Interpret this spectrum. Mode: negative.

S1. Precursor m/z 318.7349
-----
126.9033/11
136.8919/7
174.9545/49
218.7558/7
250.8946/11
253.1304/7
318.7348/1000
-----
Reads as inorganic or metal-containing ion. Retention 17 s. Energy setting: 25.

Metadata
Species: Mus musculus
Acquired on: Thermo Q Exactive Plus Orbitrap
Method: negative mode, reversed phase C18
Treatment: high-fat diet
Genotype: wild type
Time: 16 weeks
Material: liver
This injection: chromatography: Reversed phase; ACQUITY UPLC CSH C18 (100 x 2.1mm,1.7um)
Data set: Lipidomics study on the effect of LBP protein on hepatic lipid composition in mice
